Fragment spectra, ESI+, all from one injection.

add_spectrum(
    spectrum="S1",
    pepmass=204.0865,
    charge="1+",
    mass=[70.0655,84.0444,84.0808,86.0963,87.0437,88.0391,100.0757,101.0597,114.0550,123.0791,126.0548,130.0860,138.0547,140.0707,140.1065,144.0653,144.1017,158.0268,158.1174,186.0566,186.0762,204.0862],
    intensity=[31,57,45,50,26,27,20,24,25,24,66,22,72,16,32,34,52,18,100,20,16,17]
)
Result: Ion C8H14NO5+, likely [M+H]+ of C8H13NO5; structure open. tR 0.4 min.
Assigned peaks: 70.0655 C4H8N+ loss of C4H6O5; 84.0444 C4H6NO+ loss of C4H8O4; 84.0808 C5H10N+ loss of C3H4O5; 86.0963 C5H12N+ loss of C3H2O5; 87.0437 C4H7O2+ loss of C4H7NO3; 88.0391 C3H6NO2+ loss of C5H8O3; 100.0757 C5H10NO+ loss of C3H4O4; 101.0597 C5H9O2+ loss of C3H5NO3; 114.0550 C5H8NO2+ loss of C3H6O3; 126.0548 C6H8NO2+ loss of C2H6O3; 130.0860 C6H12NO2+ loss of C2H2O3; 138.0547 C7H8NO2+ loss of CH6O3; 140.0707 C7H10NO2+ loss of CH2O2 + H2O; 144.0653 C6H10NO3+ loss of C2H4O2; 186.0762 C8H12NO4+ loss of H2O; 204.0862 precursor
Ranked candidates for C8H13NO5 [M+H]+: 2-(propanoylamino)pentanedioic acid, CCC(=O)NC(CCC(=O)O)C(=O)O: 7%; N2-Acetyl-aminoadipate, CC(=O)NC(CCCC(=O)O)C(=O)O: 4%; none of these: 89%

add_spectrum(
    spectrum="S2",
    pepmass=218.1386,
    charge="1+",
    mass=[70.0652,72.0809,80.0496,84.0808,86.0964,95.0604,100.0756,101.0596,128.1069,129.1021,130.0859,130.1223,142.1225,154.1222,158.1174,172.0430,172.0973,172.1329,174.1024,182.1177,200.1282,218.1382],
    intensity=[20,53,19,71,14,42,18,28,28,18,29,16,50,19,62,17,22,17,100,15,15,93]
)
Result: The ion is C10H20NO4+. Class: Carboxylic acids and derivatives. tR 0.4 min.
Assigned peaks: 70.0652 C4H8N+ loss of C6H12O4; 72.0809 C4H10N+ loss of C6H10O4; 80.0496 C5H6N+ loss of C5H14O4; 84.0808 C5H10N+ loss of C5H10O4; 86.0964 C5H12N+ loss of C5H8O4; 100.0756 C5H10NO+ loss of C5H10O3; 101.0596 C5H9O2+ loss of C5H11NO2; 128.1069 C7H14NO+ loss of C3H6O3; 130.0859 C6H12NO2+ loss of C4H8O2; 130.1223 C7H16NO+ loss of C3H4O3; 142.1225 C8H16NO+ loss of C2H4O3; 154.1222 C9H16NO+ loss of CH2O2 + H2O; 158.1174 C8H16NO2+ loss of C2H4O2; 172.0973 C8H14NO3+ loss of C2H6O; 172.1329 C9H18NO2+ loss of CH2O2; 182.1177 C10H16NO2+ loss of 2 H2O; 200.1282 C10H18NO3+ loss of H2O; 218.1382 precursor

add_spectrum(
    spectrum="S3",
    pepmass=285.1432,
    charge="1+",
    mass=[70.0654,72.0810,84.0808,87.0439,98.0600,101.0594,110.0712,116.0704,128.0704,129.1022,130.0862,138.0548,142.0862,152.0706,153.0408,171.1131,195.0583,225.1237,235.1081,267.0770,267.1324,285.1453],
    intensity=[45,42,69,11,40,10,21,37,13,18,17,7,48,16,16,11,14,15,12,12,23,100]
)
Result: Best ion formula, uncertain: C13H21N2O5+. tR 0.4 min.
Assigned peaks: 70.0654 C4H8N+; 72.0810 C4H10N+; 84.0808 C5H10N+; 87.0439 C4H7O2+ loss of C9H14N2O3; 98.0600 C5H8NO+ loss of C8H13NO4; 101.0594 C5H9O2+ loss of C8H12N2O3; 116.0704 C5H10NO2+ loss of C8H11NO3; 128.0704 C6H10NO2+ loss of C7H11NO3; 129.1022 C6H13N2O+ loss of C7H8O4; 130.0862 C6H12NO2+ loss of C7H9NO3; 138.0548 C7H8NO2+ loss of C6H13NO3; 142.0862 C7H12NO2+ loss of C6H9NO3; 152.0706 C8H10NO2+ loss of C5H11NO3; 171.1131 C8H15N2O2+ loss of C5H6O3; 225.1237 C11H17N2O3+ loss of C2H4O2; 235.1081 C12H15N2O3+ loss of CH6O2; 285.1453 precursor

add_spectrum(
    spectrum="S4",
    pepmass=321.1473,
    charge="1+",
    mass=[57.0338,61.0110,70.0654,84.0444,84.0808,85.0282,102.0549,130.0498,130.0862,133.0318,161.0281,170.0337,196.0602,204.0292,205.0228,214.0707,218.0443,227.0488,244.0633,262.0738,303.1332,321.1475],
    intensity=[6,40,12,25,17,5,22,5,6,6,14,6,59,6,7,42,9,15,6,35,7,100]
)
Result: Precursor loses C3H9N to 262.0738. By mass alone: 130.0862 C6H12NO2+, 130.0498 C5H8NO3+, 102.0549 C4H8NO2+, 85.0282 C4H5O2+, 84.0808 C5H10N+, 84.0444 C4H6NO+, 70.0654 C4H8N+, 57.0338 C3H5O+. Tentative formulas, best first: C13H25N2O5S+ (score 0.37, explains 63%). tR 0.4 min.

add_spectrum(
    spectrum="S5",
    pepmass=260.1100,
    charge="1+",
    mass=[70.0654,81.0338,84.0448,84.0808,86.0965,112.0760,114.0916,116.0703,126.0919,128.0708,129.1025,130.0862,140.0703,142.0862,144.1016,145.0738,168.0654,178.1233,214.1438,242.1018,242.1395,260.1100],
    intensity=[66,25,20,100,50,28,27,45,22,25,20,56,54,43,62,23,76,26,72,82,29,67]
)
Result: By mass alone: 144.1016 C7H14NO2+, 130.0862 C6H12NO2+, 116.0703 C5H10NO2+, 114.0916 C6H12NO+, 86.0965 C5H12N+, 84.0808 C5H10N+, 84.0448 C4H6NO+, 81.0338 C5H5O+, 70.0654 C4H8N+. tR 0.5 min.

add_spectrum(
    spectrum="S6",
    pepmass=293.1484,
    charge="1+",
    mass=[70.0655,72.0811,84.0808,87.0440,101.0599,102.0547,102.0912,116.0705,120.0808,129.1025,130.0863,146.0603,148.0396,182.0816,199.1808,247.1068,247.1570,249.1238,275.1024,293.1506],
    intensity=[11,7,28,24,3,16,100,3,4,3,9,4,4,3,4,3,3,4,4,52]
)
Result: The ion is C15H21N2O4+. A better scan would help confirm this. tR 0.5 min.
Assigned peaks: 70.0655 C4H8N+; 72.0811 C4H10N+; 84.0808 C5H10N+; 87.0440 C4H7O2+; 102.0547 C4H8NO2+ loss of C11H13NO2; 102.0912 C5H12NO+ loss of C10H9NO3; 120.0808 C8H10N+ loss of C7H11NO4; 130.0863 C6H12NO2+ loss of C9H9NO2; 293.1506 precursor

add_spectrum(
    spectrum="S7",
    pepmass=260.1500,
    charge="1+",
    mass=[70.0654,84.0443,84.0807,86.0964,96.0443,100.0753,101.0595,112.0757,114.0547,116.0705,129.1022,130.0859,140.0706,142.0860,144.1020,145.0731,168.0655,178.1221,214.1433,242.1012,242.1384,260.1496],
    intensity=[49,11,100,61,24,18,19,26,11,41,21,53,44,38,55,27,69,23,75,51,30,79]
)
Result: Best ion formula, uncertain: C12H22NO5+. tR 0.5 min.
Assigned peaks: 70.0654 C4H8N+ loss of C8H14O5; 84.0443 C4H6NO+ loss of C8H16O4; 84.0807 C5H10N+ loss of C7H12O5; 86.0964 C5H12N+ loss of C7H10O5; 96.0443 C5H6NO+ loss of C7H16O4; 100.0753 C5H10NO+ loss of C7H12O4; 101.0595 C5H9O2+ loss of C7H13NO3; 112.0757 C6H10NO+ loss of C6H12O4; 114.0547 C5H8NO2+ loss of C7H14O3; 116.0705 C5H10NO2+ loss of C7H12O3; 130.0859 C6H12NO2+ loss of C6H10O3; 140.0706 C7H10NO2+ loss of C5H12O3; 142.0860 C7H12NO2+ loss of C5H10O3; 144.1020 C7H14NO2+ loss of C5H8O3; 178.1221 C11H16NO+ loss of CH6O4; 214.1433 C11H20NO3+ loss of CH2O2; 242.1384 C12H20NO4+ loss of H2O; 260.1496 precursor

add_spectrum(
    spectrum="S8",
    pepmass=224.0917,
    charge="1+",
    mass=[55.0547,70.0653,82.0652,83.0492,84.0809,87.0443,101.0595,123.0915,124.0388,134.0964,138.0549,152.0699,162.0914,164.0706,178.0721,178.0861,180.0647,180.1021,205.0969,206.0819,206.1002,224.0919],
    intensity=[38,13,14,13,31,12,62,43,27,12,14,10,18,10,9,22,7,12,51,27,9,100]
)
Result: Best ion formula, uncertain: C11H14NO4+. tR 0.5 min.
Assigned peaks: 55.0547 C4H7+ loss of C7H7NO4; 70.0653 C4H8N+ loss of C7H6O4; 82.0652 C5H8N+ loss of C6H6O4; 83.0492 C5H7O+ loss of C6H7NO3; 84.0809 C5H10N+ loss of C6H4O4; 87.0443 C4H7O2+ loss of C7H7NO2; 101.0595 C5H9O2+ loss of C6H5NO2; 124.0388 C6H6NO2+ loss of C5H8O2; 134.0964 C9H12N+ loss of C2H2O4; 138.0549 C7H8NO2+ loss of C4H6O2; 152.0699 C8H10NO2+ loss of C3H4O2; 162.0914 C10H12NO+ loss of CH2O3; 164.0706 C9H10NO2+ loss of C2H4O2; 178.0861 C10H12NO2+ loss of CH2O2; 180.0647 C9H10NO3+ loss of C2H4O; 180.1021 C10H14NO2+ loss of CO2; 206.0819 C11H12NO3+ loss of H2O; 224.0919 precursor
Ranked candidates for C11H14NO4 [M]+: O=C(O)CCCC[n+]1cccc(C(=O)O)c1 (in silico): 17%; none of these: 83%

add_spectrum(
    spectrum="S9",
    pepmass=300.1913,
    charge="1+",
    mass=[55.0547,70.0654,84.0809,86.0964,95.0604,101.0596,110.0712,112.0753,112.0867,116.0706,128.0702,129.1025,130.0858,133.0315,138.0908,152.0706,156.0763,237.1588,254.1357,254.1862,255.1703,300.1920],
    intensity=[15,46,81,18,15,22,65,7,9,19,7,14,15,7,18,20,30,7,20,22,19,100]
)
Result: Best ion formula, uncertain: C14H26N3O4+. tR 0.5 min.
Assigned peaks: 55.0547 C4H7+; 70.0654 C4H8N+; 84.0809 C5H10N+; 86.0964 C5H12N+; 95.0604 C5H7N2+; 101.0596 C5H9O2+ loss of C9H17N3O2; 110.0712 C5H8N3+ loss of C9H18O4; 112.0867 C5H10N3+ loss of C9H16O4; 116.0706 C5H10NO2+ loss of C9H16N2O2; 128.0702 C6H10NO2+ loss of C8H16N2O2; 129.1025 C6H13N2O+ loss of C8H13NO3; 130.0858 C6H12NO2+ loss of C8H14N2O2; 138.0908 C8H12NO+ loss of C6H14N2O3; 152.0706 C8H10NO2+ loss of C6H16N2O2; 156.0763 C6H10N3O2+ loss of C8H16O2; 237.1588 C13H21N2O2+ loss of CH5NO2; 254.1862 C13H24N3O2+ loss of CH2O2; 255.1703 C13H23N2O3+ loss of CH3NO; 300.1920 precursor

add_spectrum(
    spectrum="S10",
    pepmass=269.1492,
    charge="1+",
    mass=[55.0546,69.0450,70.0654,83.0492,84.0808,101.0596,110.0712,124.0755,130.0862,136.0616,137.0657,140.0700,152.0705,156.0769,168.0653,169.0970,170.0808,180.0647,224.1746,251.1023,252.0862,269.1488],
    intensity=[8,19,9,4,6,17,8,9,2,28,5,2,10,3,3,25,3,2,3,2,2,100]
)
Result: Best ion formula, uncertain: C13H21N2O4+. A better scan would help confirm this. tR 0.5 min.
Assigned peaks: 55.0546 C4H7+; 69.0450 C3H5N2+; 70.0654 C4H8N+ loss of C9H13NO4; 83.0492 C5H7O+ loss of C8H14N2O3; 84.0808 C5H10N+ loss of C8H11NO4; 101.0596 C5H9O2+ loss of C8H12N2O2; 124.0755 C7H10NO+ loss of C6H11NO3; 130.0862 C6H12NO2+ loss of C7H9NO2; 140.0700 C7H10NO2+ loss of C6H11NO2; 152.0705 C8H10NO2+ loss of C5H11NO2; 168.0653 C8H10NO3+ loss of C5H11NO; 169.0970 C8H13N2O2+ loss of C5H8O2; 170.0808 C8H12NO3+ loss of C5H9NO; 180.0647 C9H10NO3+ loss of C4H11NO; 269.1488 precursor

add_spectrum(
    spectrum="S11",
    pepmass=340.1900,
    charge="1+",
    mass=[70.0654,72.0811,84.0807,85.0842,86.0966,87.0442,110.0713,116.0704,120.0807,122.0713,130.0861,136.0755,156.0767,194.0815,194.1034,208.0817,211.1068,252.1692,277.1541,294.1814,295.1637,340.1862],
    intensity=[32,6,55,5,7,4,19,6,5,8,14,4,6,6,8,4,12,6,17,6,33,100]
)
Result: By mass alone: 136.0755 C8H10NO+, 130.0861 C6H12NO2+, 122.0713 C6H8N3+, 120.0807 C8H10N+, 116.0704 C5H10NO2+, 110.0713 C5H8N3+, 87.0442 C4H7O2+, 86.0966 C5H12N+, 84.0807 C5H10N+, 72.0811 C4H10N+, 70.0654 C4H8N+. tR 0.5 min.

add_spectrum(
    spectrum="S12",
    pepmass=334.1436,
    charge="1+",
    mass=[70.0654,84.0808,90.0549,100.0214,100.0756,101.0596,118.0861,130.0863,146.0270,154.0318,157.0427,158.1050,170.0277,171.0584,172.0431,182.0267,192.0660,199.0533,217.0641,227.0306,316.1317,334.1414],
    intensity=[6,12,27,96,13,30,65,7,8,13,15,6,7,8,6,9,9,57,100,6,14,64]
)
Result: By mass alone: 130.0863 C6H12NO2+, 118.0861 C5H12NO2+, 101.0596 C5H9O2+, 100.0756 C5H10NO+, 90.0549 C3H8NO2+, 84.0808 C5H10N+, 70.0654 C4H8N+. tR 0.5 min.

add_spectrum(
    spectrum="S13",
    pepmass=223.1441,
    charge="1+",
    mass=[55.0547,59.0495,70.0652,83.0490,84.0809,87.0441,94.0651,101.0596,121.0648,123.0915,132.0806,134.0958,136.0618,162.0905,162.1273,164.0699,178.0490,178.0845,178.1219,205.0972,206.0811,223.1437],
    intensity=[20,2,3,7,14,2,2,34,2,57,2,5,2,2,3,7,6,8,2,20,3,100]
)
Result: Best ion formula, uncertain: C12H19N2O2+. tR 0.5 min.
Assigned peaks: 55.0547 C4H7+ loss of C8H12N2O2; 70.0652 C4H8N+ loss of C8H11NO2; 83.0490 C5H7O+ loss of C7H12N2O; 84.0809 C5H10N+ loss of C7H9NO2; 87.0441 C4H7O2+ loss of C8H12N2; 101.0596 C5H9O2+ loss of C7H10N2; 123.0915 C7H11N2+ loss of C5H8O2; 134.0958 C9H12N+ loss of C3H7NO2; 162.1273 C11H16N+ loss of CH3NO2; 164.0699 C9H10NO2+ loss of C3H9N; 223.1437 precursor

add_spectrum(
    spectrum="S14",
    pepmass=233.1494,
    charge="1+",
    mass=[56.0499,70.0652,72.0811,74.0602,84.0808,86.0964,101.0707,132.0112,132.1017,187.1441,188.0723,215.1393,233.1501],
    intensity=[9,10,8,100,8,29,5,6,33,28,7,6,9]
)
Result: Ion C10H21N2O4+, likely [M+H]+ of C10H20N2O4; structure open. tR 0.5 min.
Assigned peaks: 56.0499 C3H6N+ loss of C7H15NO4; 70.0652 C4H8N+ loss of C6H13NO4; 72.0811 C4H10N+ loss of C6H11NO4; 74.0602 C3H8NO+ loss of C7H13NO3; 84.0808 C5H10N+ loss of C5H11NO4; 86.0964 C5H12N+ loss of C5H9NO4; 101.0707 C4H9N2O+ loss of C6H12O3; 132.1017 C6H14NO2+ loss of C4H7NO2; 187.1441 C9H19N2O2+ loss of CH2O2; 215.1393 C10H19N2O3+ loss of H2O; 233.1501 precursor
Ranked candidates for C10H20N2O4 [M+H]+: Threonylleucine, CC(C)CC(NC(=O)C(N)C(C)O)C(=O)O: 30%; Thr-Ile, CCC(C)C(NC(=O)C(N)C(C)O)C(=O)O: 10%; none of these: 60%

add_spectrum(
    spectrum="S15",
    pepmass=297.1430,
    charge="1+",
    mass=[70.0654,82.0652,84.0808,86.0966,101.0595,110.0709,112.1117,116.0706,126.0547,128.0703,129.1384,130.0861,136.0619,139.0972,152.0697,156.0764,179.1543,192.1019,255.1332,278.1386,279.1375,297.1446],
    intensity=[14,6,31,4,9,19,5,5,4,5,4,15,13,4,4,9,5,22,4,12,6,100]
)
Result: Ion C14H21N2O5+, likely [M+H]+ of C14H20N2O5; structure open. Class: Carboxylic acids and derivatives. A better scan would help confirm this. tR 0.5 min.
Assigned peaks: 70.0654 C4H8N+; 82.0652 C5H8N+; 84.0808 C5H10N+; 86.0966 C5H12N+; 101.0595 C5H9O2+ loss of C9H12N2O3; 112.1117 C7H14N+ loss of C7H7NO5; 116.0706 C5H10NO2+ loss of C9H11NO3; 126.0547 C6H8NO2+ loss of C8H13NO3; 128.0703 C6H10NO2+ loss of C8H11NO3; 129.1384 C7H17N2+ loss of C7H4O5; 130.0861 C6H12NO2+ loss of C8H9NO3; 152.0697 C8H10NO2+ loss of C6H11NO3; 179.1543 C11H19N2+ loss of C3H2O5; 192.1019 C11H14NO2+ loss of C3H7NO3; 255.1332 C12H19N2O4+ loss of C2H2O; 297.1446 precursor
Ranked candidates for C14H20N2O5 [M+H]+: CC(=O)NC(CCCCn1cc(O)c(=O)cc1C)C(=O)O (in silico): 7%; CC(=O)NC(CCCCn1ccc(=O)c(O)c1C)C(=O)O (in silico): 5%; CC(=O)NC(CCCCNCC(=O)c1ccco1)C(=O)O (in silico): 4%; none of these: 84%

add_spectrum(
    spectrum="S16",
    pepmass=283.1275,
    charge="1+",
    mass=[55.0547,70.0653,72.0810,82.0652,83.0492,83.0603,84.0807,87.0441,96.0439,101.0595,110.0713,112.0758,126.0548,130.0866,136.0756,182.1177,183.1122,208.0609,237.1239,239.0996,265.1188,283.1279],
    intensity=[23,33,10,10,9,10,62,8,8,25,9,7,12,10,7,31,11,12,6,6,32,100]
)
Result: Best ion formula, uncertain: C13H19N2O5+. A better scan would help confirm this. tR 0.6 min.
Assigned peaks: 55.0547 C4H7+; 70.0653 C4H8N+; 72.0810 C4H10N+; 82.0652 C5H8N+; 83.0492 C5H7O+; 83.0603 C4H7N2+; 84.0807 C5H10N+ loss of C8H9NO5; 87.0441 C4H7O2+ loss of C9H12N2O3; 96.0439 C5H6NO+ loss of C8H13NO4; 101.0595 C5H9O2+ loss of C8H10N2O3; 112.0758 C6H10NO+ loss of C7H9NO4; 126.0548 C6H8NO2+ loss of C7H11NO3; 130.0866 C6H12NO2+ loss of C7H7NO3; 136.0756 C8H10NO+ loss of C5H9NO4; 182.1177 C10H16NO2+ loss of C3H3NO3; 183.1122 C9H15N2O2+ loss of C4H4O3; 208.0609 C10H10NO4+ loss of C3H9NO; 237.1239 C12H17N2O3+ loss of CH2O2; 265.1188 C13H17N2O4+ loss of H2O; 283.1279 precursor

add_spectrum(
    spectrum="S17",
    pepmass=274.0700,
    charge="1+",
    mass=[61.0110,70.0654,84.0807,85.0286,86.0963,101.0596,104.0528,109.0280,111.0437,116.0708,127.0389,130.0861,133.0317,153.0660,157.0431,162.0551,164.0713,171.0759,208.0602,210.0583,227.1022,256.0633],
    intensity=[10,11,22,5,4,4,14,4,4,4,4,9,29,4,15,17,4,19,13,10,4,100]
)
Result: By mass alone: 171.0759 C7H11N2O3+, 130.0861 C6H12NO2+, 84.0807 C5H10N+, 70.0654 C4H8N+. tR 0.6 min.

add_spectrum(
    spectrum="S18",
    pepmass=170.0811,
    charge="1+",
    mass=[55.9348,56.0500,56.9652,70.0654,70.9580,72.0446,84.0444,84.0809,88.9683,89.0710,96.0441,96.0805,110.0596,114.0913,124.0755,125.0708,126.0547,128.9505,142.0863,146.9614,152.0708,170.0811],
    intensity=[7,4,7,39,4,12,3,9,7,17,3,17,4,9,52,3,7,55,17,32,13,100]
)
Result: Best ion formula, uncertain: C8H12NO3+. tR 0.6 min.
Assigned peaks: 56.0500 C3H6N+ loss of C5H6O3; 70.0654 C4H8N+ loss of C4H4O3; 72.0446 C3H6NO+ loss of C5H6O2; 84.0444 C4H6NO+ loss of C4H6O2; 84.0809 C5H10N+ loss of C3H2O3; 96.0441 C5H6NO+ loss of C3H6O2; 96.0805 C6H10N+ loss of C2H2O3; 110.0596 C6H8NO+ loss of C2H4O2; 114.0913 C6H12NO+ loss of C2O2; 124.0755 C7H10NO+ loss of CH2O2; 126.0547 C6H8NO2+ loss of C2H4O; 142.0863 C7H12NO2+ loss of CO; 152.0708 C8H10NO2+ loss of H2O; 170.0811 precursor

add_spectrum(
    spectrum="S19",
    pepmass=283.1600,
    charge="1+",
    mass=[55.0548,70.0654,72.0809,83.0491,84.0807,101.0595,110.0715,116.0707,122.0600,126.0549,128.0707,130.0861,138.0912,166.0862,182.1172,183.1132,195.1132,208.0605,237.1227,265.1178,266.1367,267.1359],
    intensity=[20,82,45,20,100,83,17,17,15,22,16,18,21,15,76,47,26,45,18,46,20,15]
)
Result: By mass alone: 138.0912 C8H12NO+, 122.0600 C7H8NO+, 116.0707 C5H10NO2+, 84.0807 C5H10N+, 83.0491 C5H7O+, 72.0809 C4H10N+, 70.0654 C4H8N+, 55.0548 C4H7+. tR 0.6 min.

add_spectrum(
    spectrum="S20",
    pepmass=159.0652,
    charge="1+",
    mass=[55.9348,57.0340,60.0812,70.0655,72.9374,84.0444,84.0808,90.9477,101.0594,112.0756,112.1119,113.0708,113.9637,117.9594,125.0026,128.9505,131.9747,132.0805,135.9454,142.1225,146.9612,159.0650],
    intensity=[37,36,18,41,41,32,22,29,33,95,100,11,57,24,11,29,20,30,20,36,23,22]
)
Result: By mass alone: 113.0708 C5H9N2O+, 101.0594 C5H9O2+, 84.0444 C4H6NO+, 57.0340 C3H5O+. tR 0.6 min.

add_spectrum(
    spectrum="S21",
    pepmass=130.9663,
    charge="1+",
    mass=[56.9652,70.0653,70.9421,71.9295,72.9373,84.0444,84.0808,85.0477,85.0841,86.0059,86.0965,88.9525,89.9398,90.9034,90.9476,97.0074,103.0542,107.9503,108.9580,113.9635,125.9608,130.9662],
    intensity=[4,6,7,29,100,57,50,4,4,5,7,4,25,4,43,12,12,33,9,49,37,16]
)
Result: Likely inorganic or metal-containing ion. tR 0.6 min.

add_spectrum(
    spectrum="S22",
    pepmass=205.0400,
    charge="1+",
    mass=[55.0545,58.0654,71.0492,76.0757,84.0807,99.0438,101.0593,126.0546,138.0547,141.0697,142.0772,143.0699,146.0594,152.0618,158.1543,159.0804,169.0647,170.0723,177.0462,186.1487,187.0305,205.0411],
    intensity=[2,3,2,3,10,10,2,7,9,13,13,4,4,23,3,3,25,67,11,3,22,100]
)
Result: Precursor loses H2O to 187.0305, CO to 177.0462. By mass alone: 143.0699 C7H11O3+, 141.0697 C11H9+. tR 0.6 min.

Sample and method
Organism or sample type: Mus musculus
MS platform: Q Exactive
Treatment: BBS (control)
Strain: C57BL/6N
Material: stool
Latitude and longitude as deposited: 42.06 N, 87.67 W
Extract: methanol-water (1:1)
Time: surgery
Sleep: ad libitum
Method: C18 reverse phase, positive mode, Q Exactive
Title: ONR Primary - Stool
Keywords: sleep, GNPS, ONR, Stool, Metabolomics
Repository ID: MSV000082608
